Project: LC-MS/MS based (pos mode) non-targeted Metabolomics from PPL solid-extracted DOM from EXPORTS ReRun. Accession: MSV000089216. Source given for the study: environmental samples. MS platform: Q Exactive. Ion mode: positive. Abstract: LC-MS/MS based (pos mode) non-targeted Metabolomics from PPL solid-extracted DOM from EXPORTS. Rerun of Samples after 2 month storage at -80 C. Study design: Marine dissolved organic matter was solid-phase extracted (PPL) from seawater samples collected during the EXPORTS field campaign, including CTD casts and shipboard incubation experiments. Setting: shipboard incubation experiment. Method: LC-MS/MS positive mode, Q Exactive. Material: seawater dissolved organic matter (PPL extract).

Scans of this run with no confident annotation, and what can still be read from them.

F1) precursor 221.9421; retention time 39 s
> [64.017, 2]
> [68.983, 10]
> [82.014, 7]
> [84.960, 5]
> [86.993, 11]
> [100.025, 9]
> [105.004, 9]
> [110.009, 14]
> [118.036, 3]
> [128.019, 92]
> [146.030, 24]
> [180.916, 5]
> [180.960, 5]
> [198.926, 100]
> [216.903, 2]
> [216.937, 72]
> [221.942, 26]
Reads as metal adduct ion.

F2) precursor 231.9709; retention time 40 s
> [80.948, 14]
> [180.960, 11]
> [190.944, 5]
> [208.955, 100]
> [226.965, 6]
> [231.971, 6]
Reads as inorganic or metal-containing ion.

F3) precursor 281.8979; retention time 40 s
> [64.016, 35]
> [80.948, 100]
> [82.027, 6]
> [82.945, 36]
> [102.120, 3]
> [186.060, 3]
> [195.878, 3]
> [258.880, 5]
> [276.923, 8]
Reads as inorganic or metal-containing ion.

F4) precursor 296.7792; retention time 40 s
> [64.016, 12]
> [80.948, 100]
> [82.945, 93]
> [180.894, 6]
Reads as inorganic or metal-containing ion.

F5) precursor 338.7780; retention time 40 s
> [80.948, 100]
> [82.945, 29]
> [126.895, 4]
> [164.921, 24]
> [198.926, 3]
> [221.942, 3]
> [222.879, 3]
Reads as inorganic or metal-containing ion.

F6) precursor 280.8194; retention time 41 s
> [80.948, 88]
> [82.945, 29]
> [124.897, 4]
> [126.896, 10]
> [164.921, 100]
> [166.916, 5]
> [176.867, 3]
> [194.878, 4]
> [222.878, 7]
Reads as inorganic or metal-containing ion.

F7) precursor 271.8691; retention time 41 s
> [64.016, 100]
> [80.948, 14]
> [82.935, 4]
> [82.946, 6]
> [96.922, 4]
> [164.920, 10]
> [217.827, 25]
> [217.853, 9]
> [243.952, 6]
Reads as inorganic or metal-containing ion.

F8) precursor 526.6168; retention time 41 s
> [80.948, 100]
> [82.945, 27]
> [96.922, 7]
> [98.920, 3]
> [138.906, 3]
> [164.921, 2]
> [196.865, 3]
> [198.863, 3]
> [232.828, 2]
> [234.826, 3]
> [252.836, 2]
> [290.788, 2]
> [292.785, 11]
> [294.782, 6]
Reads as inorganic or metal-containing ion.

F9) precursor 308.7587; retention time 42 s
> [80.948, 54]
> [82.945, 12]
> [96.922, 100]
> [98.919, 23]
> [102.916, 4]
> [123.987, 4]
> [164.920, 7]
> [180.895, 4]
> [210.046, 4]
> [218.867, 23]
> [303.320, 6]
Reads as inorganic or metal-containing ion.

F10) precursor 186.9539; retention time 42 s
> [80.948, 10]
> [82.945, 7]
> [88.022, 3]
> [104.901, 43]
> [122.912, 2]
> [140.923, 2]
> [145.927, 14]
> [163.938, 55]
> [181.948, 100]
Reads as inorganic or metal-containing ion.

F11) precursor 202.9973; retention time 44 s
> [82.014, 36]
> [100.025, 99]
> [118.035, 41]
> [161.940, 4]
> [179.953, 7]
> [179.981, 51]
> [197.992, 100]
Reads as magnesium adduct ion (MgC4H7N2O4S+).

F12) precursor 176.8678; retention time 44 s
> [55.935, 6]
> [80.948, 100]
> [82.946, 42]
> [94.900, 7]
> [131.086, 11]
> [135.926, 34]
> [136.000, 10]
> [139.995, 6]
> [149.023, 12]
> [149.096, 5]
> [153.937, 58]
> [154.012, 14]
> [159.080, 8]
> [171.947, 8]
Reads as inorganic or metal-containing ion.

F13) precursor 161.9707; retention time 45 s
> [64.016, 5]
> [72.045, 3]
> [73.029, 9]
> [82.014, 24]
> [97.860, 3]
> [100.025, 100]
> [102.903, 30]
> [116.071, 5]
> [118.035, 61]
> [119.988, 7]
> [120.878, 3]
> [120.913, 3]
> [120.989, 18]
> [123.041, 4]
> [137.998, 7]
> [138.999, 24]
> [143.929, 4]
Neutral losses: SO3 to 82.014.

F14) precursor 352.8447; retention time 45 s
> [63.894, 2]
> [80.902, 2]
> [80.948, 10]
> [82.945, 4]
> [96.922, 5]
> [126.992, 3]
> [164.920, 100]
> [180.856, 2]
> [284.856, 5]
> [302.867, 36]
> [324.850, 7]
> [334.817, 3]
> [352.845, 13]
Reads as inorganic or metal-containing ion.

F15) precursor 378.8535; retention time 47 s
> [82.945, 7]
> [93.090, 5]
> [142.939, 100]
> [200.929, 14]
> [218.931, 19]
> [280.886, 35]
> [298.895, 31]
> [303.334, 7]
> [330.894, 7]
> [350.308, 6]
Reads as inorganic or metal-containing ion.

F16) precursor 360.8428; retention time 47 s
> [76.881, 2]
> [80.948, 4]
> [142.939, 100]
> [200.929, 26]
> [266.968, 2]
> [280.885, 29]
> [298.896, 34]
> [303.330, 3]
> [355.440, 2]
Reads as inorganic or metal-containing ion.

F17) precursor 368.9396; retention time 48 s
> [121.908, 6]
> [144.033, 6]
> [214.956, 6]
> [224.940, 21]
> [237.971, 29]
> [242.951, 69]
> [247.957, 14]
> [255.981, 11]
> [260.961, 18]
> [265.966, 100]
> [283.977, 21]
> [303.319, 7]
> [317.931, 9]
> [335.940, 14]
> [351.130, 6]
Reads as inorganic or metal-containing ion.

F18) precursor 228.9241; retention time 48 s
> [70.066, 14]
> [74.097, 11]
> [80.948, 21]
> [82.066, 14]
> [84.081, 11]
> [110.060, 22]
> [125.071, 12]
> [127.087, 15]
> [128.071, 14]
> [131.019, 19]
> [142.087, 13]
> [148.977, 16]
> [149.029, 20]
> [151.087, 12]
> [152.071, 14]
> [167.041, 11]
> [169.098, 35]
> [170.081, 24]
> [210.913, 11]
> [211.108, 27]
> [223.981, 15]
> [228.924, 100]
Reads as inorganic or metal-containing ion. A better scan would help confirm this.

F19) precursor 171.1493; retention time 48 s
> [55.055, 10] <C4H7+>
> [58.066, 6] <C3H8N+>
> [70.066, 4]
> [70.998, 3]
> [72.045, 88] <C3H6NO+ (loss of C6H13N)>
> [83.049, 3]
> [83.086, 24] <C6H11+ (loss of C3H8N2O)>
> [88.908, 5]
> [89.071, 100] <C3H9N2O+ (loss of C6H10)>
> [91.024, 7]
> [109.035, 7]
> [111.044, 4]
> [112.076, 2]
> [116.999, 3]
> [125.107, 3]
> [129.935, 3]
> [130.017, 2]
> [139.050, 3]
> [139.072, 5]
> [139.086, 5]
> [147.945, 15]
> [171.149, 90] <C9H19N2O+ precursor>
Likely formula C9H18N2O ([M+H]+, ion C9H19N2O+).
Chance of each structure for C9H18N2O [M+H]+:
- 3-Cyclohexyl-1,1-dimethylurea, CN(C)C(=O)NC1CCCCC1 (0.14)
- something else (0.86)

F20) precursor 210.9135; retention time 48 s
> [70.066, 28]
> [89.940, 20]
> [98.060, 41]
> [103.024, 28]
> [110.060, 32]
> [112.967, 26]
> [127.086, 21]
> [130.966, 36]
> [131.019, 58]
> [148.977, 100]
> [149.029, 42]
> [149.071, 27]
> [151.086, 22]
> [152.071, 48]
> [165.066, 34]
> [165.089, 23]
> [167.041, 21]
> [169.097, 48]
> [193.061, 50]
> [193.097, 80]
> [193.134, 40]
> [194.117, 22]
Unassigned.

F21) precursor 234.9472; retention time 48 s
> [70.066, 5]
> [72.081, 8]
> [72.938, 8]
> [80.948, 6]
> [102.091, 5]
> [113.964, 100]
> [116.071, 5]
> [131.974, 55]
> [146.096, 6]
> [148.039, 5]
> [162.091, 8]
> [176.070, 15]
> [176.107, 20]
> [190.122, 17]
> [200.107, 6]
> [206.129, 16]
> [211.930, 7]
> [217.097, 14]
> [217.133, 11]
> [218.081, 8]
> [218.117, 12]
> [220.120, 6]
Reads as inorganic or metal-containing ion. A better scan would help confirm this.

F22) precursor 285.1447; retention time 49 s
> [56.050, 2] <C3H6N+>
> [124.076, 1] <C7H10NO+>
> [138.055, 2] <C7H8NO2+>
> [164.921, 28]
> [173.030, 3]
> [178.086, 2] <C10H12NO2+>
> [195.113, 3] <C10H15N2O2+ (loss of C3H6O3)>
> [197.092, 20] <C9H13N2O3+ (loss of C4H8O2)>
> [205.055, 2]
> [223.066, 1]
> [224.116, 9] <C11H16N2O3+•>
> [225.123, 11] <C11H17N2O3+ (loss of C2H4O2)>
> [226.130, 3]
> [226.143, 4]
> [239.102, 13] <C11H15N2O4+ (loss of C2H6O)>
> [239.139, 9]
> [249.103, 2]
> [252.110, 11] <C12H16N2O4+•>
> [253.119, 2] <C12H17N2O4+ (loss of CH4O)>
> [267.134, 3] <C13H19N2O4+ (loss of H2O)>
> [270.121, 19] <C12H18N2O5+•>
> [285.145, 100] <C13H21N2O5+ precursor>
Ion formula probably C13H21N2O5+.
